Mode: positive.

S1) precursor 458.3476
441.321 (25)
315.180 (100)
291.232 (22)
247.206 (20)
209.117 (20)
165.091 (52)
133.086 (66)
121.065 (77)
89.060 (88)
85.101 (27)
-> Tentatively CCCCCCCCCc1ccc(OCCOCCOCCOCCOCCO)cc1 or a related isomer (C25H44O6, [M+NH4]+). Likely class: Benzene and substituted derivatives. Estimated probability 0.51. tR 643 s.
Peak assignments: 85.101: C6H13+; 121.065: C8H9O+; 165.091: C10H13O2+; 209.117: C12H17O3+; 247.206: C17H27O+; 315.180: C16H27O6+; 441.321: C25H45O6+ loss of NH3
Possible structures for C25H44O6 [M+NH4]+ (probability): CCCCCCC(C)(C)c1ccc(OCCOCCOCCOCCOCCO)cc1, p=0.28; CCCCCCCCCc1ccc(OCCOCCOCCOCCOCCO)cc1, p=0.14; something else, p=0.58

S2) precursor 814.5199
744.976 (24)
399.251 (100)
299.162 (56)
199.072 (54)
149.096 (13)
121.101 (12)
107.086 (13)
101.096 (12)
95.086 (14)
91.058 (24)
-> [2M+NH4]+ of C18H39O7P, probably Tri(butoxyethyl)phosphate, CCCCOCCOP(=O)(OCCOCCCC)OCCOCCCC. This ion alone may not settle the call. Estimated probability 0.74. tR 628 s.
Peak assignments: 95.086: C7H11+; 101.096: C6H13O+ from *CCOCCCC; 107.086: C8H11+; 149.096: C10H13O+; 199.072: C6H16O5P+; 299.162: C12H28O6P+ from *OP(=O)(OCCOCCCC)OCCOCCCC; 399.251: C18H40O7P+

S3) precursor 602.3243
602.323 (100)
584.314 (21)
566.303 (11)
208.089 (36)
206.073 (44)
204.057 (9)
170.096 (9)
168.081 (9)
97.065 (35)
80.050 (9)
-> Neutral losses: H2O to 584.314, 2 H2O to 566.303. Ranked ion formulas (unconfirmed): C33H49NO7P+ (97% of fragment height). Under C33H49NO7P+: fragment formulas: 584.314 C33H47NO6P+, 566.303 C33H45NO5P+, 170.096 C12H12N+, 168.081 C12H10N+, 97.065 C6H9O+, 80.050 C5H6N+. tR 602 s.

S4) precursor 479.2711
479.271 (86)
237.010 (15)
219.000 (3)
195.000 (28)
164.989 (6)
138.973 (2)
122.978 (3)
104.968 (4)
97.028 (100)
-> Fragments with one fitting formula: 97.028 C5H5O2+. Ranked ion formulas (unconfirmed): C20H39N4O9+ (82% of fragment height). tR 629 s.

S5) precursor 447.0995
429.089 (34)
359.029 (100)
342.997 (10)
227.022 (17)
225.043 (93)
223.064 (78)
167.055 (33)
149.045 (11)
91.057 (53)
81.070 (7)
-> Reads as siloxane background ion. Estimated probability 0.95. tR 616 s.

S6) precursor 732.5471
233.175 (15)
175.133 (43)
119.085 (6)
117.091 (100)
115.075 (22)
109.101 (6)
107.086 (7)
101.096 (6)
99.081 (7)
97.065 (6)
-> Tentatively PPG (12), CC(O)COC(C)COC(C)COC(C)COC(C)COC(C)COC(C)COC(C)COC(C)COC(C)COC(C)COC(C)CO (C36H74O13, [M+NH4]+). Likely class: Organooxygen compounds. Estimated probability 0.66. tR 593 s.
Peak assignments: 97.065: C6H9O+; 99.081: C6H11O+; 101.096: C6H13O+; 107.086: C8H11+; 109.101: C8H13+; 115.075: C6H11O2+; 117.091: C6H13O2+; 119.085: C9H11+; 175.133: C9H19O3+; 233.175: C12H25O4+
Possible structures for C36H74O13 [M+NH4]+ (probability): PPG (12), CC(O)COC(C)COC(C)COC(C)COC(C)COC(C)COC(C)COC(C)COC(C)COC(C)COC(C)COC(C)CO, p=0.66; OCCCOCCCOCCCOCCCOCCCOCCCOCCCOCCCOCCCOCCCOCCCOCCCO, p=0.05; something else, p=0.29

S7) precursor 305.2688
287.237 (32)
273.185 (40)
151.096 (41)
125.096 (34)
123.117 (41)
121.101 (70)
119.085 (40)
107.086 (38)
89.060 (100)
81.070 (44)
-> Tentatively 2-[2-(2-undecoxyethoxy)ethoxy]ethanol, CCCCCCCCCCCOCCOCCOCCO or a related isomer (C17H36O4, [M+H]+). Estimated probability 0.57. tR 642 s.
Peak assignments: 81.070: C6H9+; 107.086: C8H11+; 119.085: C9H11+; 123.117: C9H15+; 125.096: C8H13O+; 151.096: C6H15O4+
Possible structures for C17H36O4 [M+H]+ (probability): 2-[2-(2-undecoxyethoxy)ethoxy]ethanol, CCCCCCCCCCCOCCOCCOCCO, p=0.57; something else, p=0.43

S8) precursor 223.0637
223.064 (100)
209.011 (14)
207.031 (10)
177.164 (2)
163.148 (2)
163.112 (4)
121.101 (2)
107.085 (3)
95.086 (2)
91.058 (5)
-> Fragments with one fitting formula: 107.085 C8H11+, 95.086 C7H11+. tR 596 s.

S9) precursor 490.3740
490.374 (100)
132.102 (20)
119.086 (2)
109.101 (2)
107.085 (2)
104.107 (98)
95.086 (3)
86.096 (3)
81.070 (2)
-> Likely LDGCC 16:0, CCCCCCCCCCCCCCCC(=O)OCC(O)COC(OCC[N+](C)(C)C)C(=O)[O-] or a close isomer (C26H51NO7, [M+H]+). Estimated probability 0.82. tR 621 s.
Peak assignments: 104.107: C5H14NO+; 132.102: C6H14NO2+; 490.374: precursor
Possible structures for C26H51NO7 [M+H]+ (probability): LDGCC 16:0, CCCCCCCCCCCCCCCC(=O)OCC(O)COC(OCC[N+](C)(C)C)C(=O)[O-], p=0.82; something else, p=0.18

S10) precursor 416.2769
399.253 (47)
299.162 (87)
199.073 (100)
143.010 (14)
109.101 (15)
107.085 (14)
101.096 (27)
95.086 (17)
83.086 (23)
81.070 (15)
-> Likely Tri(butoxyethyl)phosphate, CCCCOCCOP(=O)(OCCOCCCC)OCCOCCCC or a close isomer (C18H39O7P, [M+NH4]+). Estimated probability 0.89. tR 627 s.
Peak assignments: 81.070: C6H9+; 83.086: C6H11+; 95.086: C7H11+; 101.096: C6H13O+; 107.085: C8H11+; 109.101: C8H13+; 143.010: C2H8O5P+; 199.073: C6H16O5P+; 299.162: C12H28O6P+
Possible structures for C18H39O7P [M+NH4]+ (probability): Tri(butoxyethyl)phosphate, CCCCOCCOP(=O)(OCCOCCCC)OCCOCCCC, p=0.41; tris[2-(2-methylpropoxy)ethyl] phosphate, CC(C)COCCOP(=O)(OCCOCC(C)C)OCCOCC(C)C, p=0.05; something else, p=0.54

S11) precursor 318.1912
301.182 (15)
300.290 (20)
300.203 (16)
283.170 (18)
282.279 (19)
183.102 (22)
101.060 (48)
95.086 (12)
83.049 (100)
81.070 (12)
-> C15H28NO6+; most likely C15H24O6 as [M+NH4]+. No structure assigned. Estimated probability 0.71. tR 582 s.
Peak assignments: 81.070: C6H9+; 83.049: C5H7O+; 95.086: C7H11+; 101.060: C5H9O2+; 183.102: C10H15O3+

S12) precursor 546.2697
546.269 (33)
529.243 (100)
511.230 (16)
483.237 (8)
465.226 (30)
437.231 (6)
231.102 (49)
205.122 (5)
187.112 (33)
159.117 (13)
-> C29H40NO9+; most likely C29H36O9 as [M+NH4]+. No structure assigned. Estimated probability 0.82. tR 594 s.
Peak assignments: 159.117: C12H15+; 187.112: C13H15O+; 205.122: C13H17O2+; 231.102: C14H15O3+; 437.231: C27H33O5+; 465.226: C28H33O6+ loss of CH7NO3; 483.237: C28H35O7+ loss of CH5NO2; 529.243: C29H37O9+ loss of NH3; 546.269: precursor

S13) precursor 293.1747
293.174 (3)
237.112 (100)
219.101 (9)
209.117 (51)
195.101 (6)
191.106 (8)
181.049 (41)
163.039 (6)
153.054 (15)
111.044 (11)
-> C17H25O4+; most likely C17H24O4 as [M+H]+. No structure assigned. Estimated probability 0.84. tR 605 s.
Peak assignments: 111.044: C6H7O2+; 153.054: C8H9O3+; 163.039: C9H7O3+; 181.049: C9H9O4+; 191.106: C12H15O2+; 195.101: C11H15O3+ loss of C6H10O; 209.117: C12H17O3+ loss of C5H8O; 219.101: C13H15O3+ loss of C4H10O; 237.112: C13H17O4+ loss of C4H8; 293.174: precursor

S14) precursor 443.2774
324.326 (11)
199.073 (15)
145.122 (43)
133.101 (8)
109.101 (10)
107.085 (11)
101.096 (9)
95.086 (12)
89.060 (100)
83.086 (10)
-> Ion formula probably C20H44O8P+. Estimated probability 0.53. tR 626 s.
Peak assignments: 83.086: C6H11+; 89.060: C4H9O2+; 95.086: C7H11+; 101.096: C6H13O+; 107.085: C8H11+; 109.101: C8H13+; 133.101: C10H13+; 145.122: C8H17O2+; 199.073: C6H16O5P+

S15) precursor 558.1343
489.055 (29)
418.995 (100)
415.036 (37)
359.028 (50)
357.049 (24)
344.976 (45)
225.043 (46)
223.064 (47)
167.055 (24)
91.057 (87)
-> Reads as siloxane background ion. A better scan would help confirm this. Estimated probability 0.93. tR 621 s.

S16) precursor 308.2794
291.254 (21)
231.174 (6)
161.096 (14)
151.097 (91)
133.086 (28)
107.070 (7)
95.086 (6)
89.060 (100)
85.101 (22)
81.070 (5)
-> Tentatively 2-[2-(2-decoxyethoxy)ethoxy]ethanol, CCCCCCCCCCOCCOCCOCCO or a related isomer (C16H34O4, [M+NH4]+). Likely class: Organooxygen compounds. Estimated probability 0.54. tR 624 s.
Peak assignments: 81.070: C6H9+; 85.101: C6H13+; 95.086: C7H11+; 107.070: C4H11O3+; 151.097: C6H15O4+
Possible structures for C16H34O4 [M+NH4]+ (probability): 2-[2-(2-decoxyethoxy)ethoxy]ethanol, CCCCCCCCCCOCCOCCOCCO, p=0.54; 2-[2-[2-(8-methylnonoxy)ethoxy]ethoxy]ethanol, CC(C)CCCCCCCOCCOCCOCCO, p=0.11; something else, p=0.35

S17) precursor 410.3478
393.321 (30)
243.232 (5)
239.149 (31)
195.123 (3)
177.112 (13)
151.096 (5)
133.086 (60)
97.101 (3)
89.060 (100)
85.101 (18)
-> Tentatively 2-[2-[2-[2-(2-undecoxyethoxy)ethoxy]ethoxy]ethoxy]ethanol, CCCCCCCCCCCOCCOCCOCCOCCOCCO or a related isomer (C21H44O6, [M+NH4]+). Likely class: Organooxygen compounds. Estimated probability 0.66. tR 639 s.
Peak assignments: 85.101: C6H13+; 151.096: C6H15O4+; 239.149: C10H23O6+; 393.321: C21H45O6+ loss of NH3
Possible structures for C21H44O6 [M+NH4]+ (probability): 2-[2-[2-[2-(2-undecoxyethoxy)ethoxy]ethoxy]ethoxy]ethanol, CCCCCCCCCCCOCCOCCOCCOCCOCCO, p=0.66; CC(C)CCCCCCCCOCCOCCOCCOCCOCCO, p=0.05; something else, p=0.29

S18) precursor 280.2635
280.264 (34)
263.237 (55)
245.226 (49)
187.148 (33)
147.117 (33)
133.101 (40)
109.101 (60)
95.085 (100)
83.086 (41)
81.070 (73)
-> Likely the lipid FA 18:2 amide (C18H33NO, [M+H]+). Estimated probability 0.76. tR 603 s.
Peak assignments: 81.070: C6H9+; 83.086: C6H11+; 95.085: C7H11+; 109.101: C8H13+; 133.101: C10H13+; 147.117: C11H15+; 245.226: C18H29+ loss of H2O + NH3; 263.237: C18H31O+ loss of NH3; 280.264: precursor

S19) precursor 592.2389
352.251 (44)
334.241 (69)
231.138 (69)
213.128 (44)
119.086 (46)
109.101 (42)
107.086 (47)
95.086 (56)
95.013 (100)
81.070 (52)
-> Ion formula C29H38NO12+; adduct and structure open. A better scan would help confirm this. Estimated probability 0.98. tR 596 s.
Peak assignments: 81.070: C6H9+; 95.013: C5H3O2+; 95.086: C7H11+; 107.086: C8H11+; 109.101: C8H13+; 119.086: C9H11+; 213.128: C15H17O+; 231.138: C15H19O2+

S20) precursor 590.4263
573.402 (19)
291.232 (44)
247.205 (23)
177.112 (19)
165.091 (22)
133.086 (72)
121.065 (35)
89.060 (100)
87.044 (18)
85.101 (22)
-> Tentatively CCCCCCCCCc1ccc(OCCOCCOCCOCCOCCOCCOCCOCCO)cc1 or a related isomer (C31H56O9, [M+NH4]+). Estimated probability 0.52. tR 642 s.
Peak assignments: 85.101: C6H13+; 87.044: C4H7O2+; 121.065: C8H9O+; 165.091: C10H13O2+; 247.205: C17H27O+; 291.232: C19H31O2+
Possible structures for C31H56O9 [M+NH4]+ (probability): CCCCCCCCCc1ccc(OCCOCCOCCOCCOCCOCCOCCOCCO)cc1, p=0.30; CCCCCCC(C)(C)c1ccc(OCCOCCOCCOCCOCCOCCOCCOCCO)cc1, p=0.20; something else, p=0.50

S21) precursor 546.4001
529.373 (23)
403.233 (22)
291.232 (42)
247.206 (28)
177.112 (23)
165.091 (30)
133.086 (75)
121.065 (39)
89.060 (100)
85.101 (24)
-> Tentatively CCCCCCCCCc1ccc(OCCOCCOCCOCCOCCOCCOCCO)cc1 or a related isomer (C29H52O8, [M+NH4]+). Estimated probability 0.52. tR 642 s.
Peak assignments: 85.101: C6H13+; 121.065: C8H9O+; 165.091: C10H13O2+; 247.206: C17H27O+; 291.232: C19H31O2+; 403.233: C20H35O8+; 529.373: C29H53O8+ loss of NH3
Possible structures for C29H52O8 [M+NH4]+ (probability): CCCCCCCCCc1ccc(OCCOCCOCCOCCOCCOCCOCCO)cc1, p=0.22; CCCCCCC(C)(C)c1ccc(OCCOCCOCCOCCOCCOCCOCCO)cc1, p=0.18; something else, p=0.60

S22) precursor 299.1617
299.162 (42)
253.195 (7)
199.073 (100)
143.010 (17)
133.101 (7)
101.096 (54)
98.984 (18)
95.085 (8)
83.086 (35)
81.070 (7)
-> Likely Bis(2-butoxyethyl) hydrogen phosphate, CCCCOCCOP(=O)(O)OCCOCCCC or a close isomer (C12H27O6P, [M+H]+). Estimated probability 0.83. tR 627 s.
Peak assignments: 81.070: C6H9+; 83.086: C6H11+; 95.085: C7H11+; 98.984: H4O4P+; 101.096: C6H13O+; 133.101: C10H13+; 143.010: C2H8O5P+; 199.073: C6H16O5P+; 299.162: precursor
Possible structures for C12H27O6P [M+H]+ (probability): Bis(2-butoxyethyl) hydrogen phosphate, CCCCOCCOP(=O)(O)OCCOCCCC, p=0.31; something else, p=0.69

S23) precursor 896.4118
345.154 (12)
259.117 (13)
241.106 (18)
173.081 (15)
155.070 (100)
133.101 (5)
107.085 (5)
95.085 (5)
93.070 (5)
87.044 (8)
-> Tentatively CC(O)CC(=O)OC(C)CC(=O)OC(C)CC(=O)OC(C)CC(=O)OC(C)CC(=O)OC(C)CC(=O)OC(C)CC(=O)OC(C)CC(=O)OC(C)CC(=O)OC(C)CC(=O)O (C40H62O21, [M+NH4]+). Estimated probability 0.56. tR 591 s.
Peak assignments: 87.044: C4H7O2+; 93.070: C7H9+; 95.085: C7H11+; 107.085: C8H11+; 133.101: C10H13+; 155.070: C8H11O3+; 173.081: C8H13O4+; 241.106: C12H17O5+; 259.117: C12H19O6+; 345.154: C16H25O8+
Possible structures for C40H62O21 [M+NH4]+ (probability): CC(O)CC(=O)OC(C)CC(=O)OC(C)CC(=O)OC(C)CC(=O)OC(C)CC(=O)OC(C)CC(=O)OC(C)CC(=O)OC(C)CC(=O)OC(C)CC(=O)OC(C)CC(=O)O, p=0.56; something else, p=0.44

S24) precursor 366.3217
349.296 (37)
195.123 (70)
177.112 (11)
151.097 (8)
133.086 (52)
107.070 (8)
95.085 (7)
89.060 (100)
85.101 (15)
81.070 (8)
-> Tentatively 2-[2-[2-(2-undecoxyethoxy)ethoxy]ethoxy]ethanol, CCCCCCCCCCCOCCOCCOCCOCCO or a related isomer (C19H40O5, [M+NH4]+). Estimated probability 0.51. tR 641 s.
Peak assignments: 81.070: C6H9+; 85.101: C6H13+; 95.085: C7H11+; 107.070: C4H11O3+; 151.097: C6H15O4+; 195.123: C8H19O5+; 349.296: C19H41O5+ loss of NH3
Possible structures for C19H40O5 [M+NH4]+ (probability): 2-[2-[2-(2-undecoxyethoxy)ethoxy]ethoxy]ethanol, CCCCCCCCCCCOCCOCCOCCOCCO, p=0.27; something else, p=0.73

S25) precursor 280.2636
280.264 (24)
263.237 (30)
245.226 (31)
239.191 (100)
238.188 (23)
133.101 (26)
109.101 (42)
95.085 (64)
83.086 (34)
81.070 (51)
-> Ion formula C18H34NO+; adduct and structure open. Estimated probability 1.00. tR 630 s.
Peak assignments: 81.070: C6H9+; 83.086: C6H11+; 95.085: C7H11+; 109.101: C8H13+; 133.101: C10H13+; 245.226: C18H29+ loss of H2O + NH3; 263.237: C18H31O+ loss of NH3; 280.264: precursor

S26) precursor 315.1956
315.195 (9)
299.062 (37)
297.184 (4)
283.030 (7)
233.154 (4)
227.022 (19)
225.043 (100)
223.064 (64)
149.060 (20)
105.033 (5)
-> Ion formula C20H27O3+; adduct and structure open. A better scan would help confirm this. Much of the strong signal is not assigned to this ion. tR 596 s.

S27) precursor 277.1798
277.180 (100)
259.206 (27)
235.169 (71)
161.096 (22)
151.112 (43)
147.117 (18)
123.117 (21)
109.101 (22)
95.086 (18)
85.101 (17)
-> C17H25O3+; most likely C17H24O3 as [M+H]+. No structure assigned. Estimated probability 0.78. tR 628 s.
Peak assignments: 85.101: C6H13+; 95.086: C7H11+; 109.101: C8H13+; 123.117: C9H15+; 147.117: C11H15+; 151.112: C10H15O+; 161.096: C11H13O+; 235.169: C15H23O2+ loss of C2H2O; 277.180: precursor

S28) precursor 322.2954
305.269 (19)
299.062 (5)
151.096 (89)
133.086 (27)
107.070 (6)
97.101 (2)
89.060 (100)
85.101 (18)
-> Tentatively 2-[2-(2-undecoxyethoxy)ethoxy]ethanol, CCCCCCCCCCCOCCOCCOCCO or a related isomer (C17H36O4, [M+NH4]+). Estimated probability 0.69. tR 641 s.
Peak assignments: 85.101: C6H13+; 107.070: C4H11O3+; 151.096: C6H15O4+; 305.269: C17H37O4+ loss of NH3
Possible structures for C17H36O4 [M+NH4]+ (probability): 2-[2-(2-undecoxyethoxy)ethoxy]ethanol, CCCCCCCCCCCOCCOCCOCCO, p=0.69; 2-[2-[2-(9-methyldecoxy)ethoxy]ethoxy]ethanol, CC(C)CCCCCCCCOCCOCCOCCO, p=0.07; something else, p=0.24

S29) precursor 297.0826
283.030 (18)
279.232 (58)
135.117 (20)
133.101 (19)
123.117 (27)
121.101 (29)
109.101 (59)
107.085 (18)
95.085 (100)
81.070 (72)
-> Fragments with one fitting formula: 133.101 C10H13+, 107.085 C8H11+, 95.085 C7H11+, 81.070 C6H9+. tR 633 s.

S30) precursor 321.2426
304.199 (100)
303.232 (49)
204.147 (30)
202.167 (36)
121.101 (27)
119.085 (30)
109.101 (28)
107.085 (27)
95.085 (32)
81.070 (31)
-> C20H33O3+; most likely C20H32O3 as [M+H]+. No structure assigned. Estimated probability 0.90. tR 630 s.
Peak assignments: 81.070: C6H9+; 95.085: C7H11+; 107.085: C8H11+; 109.101: C8H13+; 119.085: C9H11+; 303.232: C20H31O2+ loss of H2O
Possible structures for C20H32O3 [M+H]+ (probability): 6-Oxocativic acid, CC1=CC(=O)C2C(C)(C)CCCC2(C)C1CCC(C)CC(=O)O, p=0.17; something else, p=0.83

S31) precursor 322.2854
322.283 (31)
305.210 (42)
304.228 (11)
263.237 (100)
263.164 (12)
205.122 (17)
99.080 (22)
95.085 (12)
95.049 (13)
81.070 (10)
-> Ion formula C19H36N3O+; adduct and structure open. A better scan would help confirm this. Estimated probability 0.93. tR 590 s.
Peak assignments: 81.070: C6H9+; 95.049: C6H7O+; 95.085: C7H11+; 99.080: C6H11O+; 263.237: C18H31O+ loss of CH5N3; 322.283: precursor

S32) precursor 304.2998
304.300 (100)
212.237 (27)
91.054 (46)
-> Benzododecinium, CCCCCCCCCCCC[N+](C)(C)Cc1ccccc1 or a close isomer (C21H38N, [M]+). Estimated probability 0.97. tR 604 s.
Peak assignments: 91.054: C7H7+; 212.237: C14H30N+ loss of C7H8; 304.300: precursor
Possible structures for C21H38N [M]+ (probability): Benzododecinium, CCCCCCCCCCCC[N+](C)(C)Cc1ccccc1, p=0.97; something else, p=0.03

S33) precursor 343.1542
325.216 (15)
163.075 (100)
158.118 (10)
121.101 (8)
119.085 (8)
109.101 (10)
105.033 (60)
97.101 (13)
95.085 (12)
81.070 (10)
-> Tentatively Di(propylene glycol) dibenzoate, CC(COCC(C)OC(=O)c1ccccc1)OC(=O)c1ccccc1 (C20H22O5, [M+H]+). Estimated probability 0.50. tR 630 s.
Peak assignments: 81.070: C6H9+; 95.085: C7H11+; 97.101: C7H13+; 105.033: C7H5O+; 109.101: C8H13+; 119.085: C9H11+; 163.075: C10H11O2+
Possible structures for C20H22O5 [M+H]+ (probability): Di(propylene glycol) dibenzoate, CC(COCC(C)OC(=O)c1ccccc1)OC(=O)c1ccccc1, p=0.50; 2-(2-benzoyloxypropoxy)propyl benzoate, CC(COC(=O)c1ccccc1)OCC(C)OC(=O)c1ccccc1, p=0.12; 3-(3-benzoyloxypropoxy)propyl benzoate, O=C(OCCCOCCCOC(=O)c1ccccc1)c1ccccc1, p=0.11; 1-(1-benzoyloxypropoxy)propyl benzoate, CCC(OC(=O)c1ccccc1)OC(CC)OC(=O)c1ccccc1, p=0.04; 2-(1-benzoyloxypropan-2-yloxy)propyl benzoate, CC(COC(=O)c1ccccc1)OC(C)COC(=O)c1ccccc1, p=0.04; something else, p=0.19

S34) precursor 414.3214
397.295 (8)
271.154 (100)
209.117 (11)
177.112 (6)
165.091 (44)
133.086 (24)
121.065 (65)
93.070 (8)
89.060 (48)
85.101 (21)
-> C23H44NO5+; most likely C23H40O5 as [M+NH4]+. No structure assigned. Estimated probability 1.00. tR 644 s.
Peak assignments: 85.101: C6H13+; 93.070: C7H9+; 121.065: C8H9O+; 165.091: C10H13O2+; 209.117: C12H17O3+; 271.154: C14H23O5+; 397.295: C23H41O5+ loss of NH3
Possible structures for C23H40O5 [M+NH4]+ (probability): CCCCCCC(C)(C)c1ccc(OCCOCCOCCOCCO)cc1, p=0.30; something else, p=0.70

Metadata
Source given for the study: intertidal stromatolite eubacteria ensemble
Acquired on: Q Exactive
Study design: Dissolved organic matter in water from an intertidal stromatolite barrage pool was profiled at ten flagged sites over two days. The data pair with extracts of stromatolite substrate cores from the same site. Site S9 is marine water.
Setting: stromatolite barrage pool
Material: pool water (dissolved organic matter)
Method: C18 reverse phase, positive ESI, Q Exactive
Site: S6
Data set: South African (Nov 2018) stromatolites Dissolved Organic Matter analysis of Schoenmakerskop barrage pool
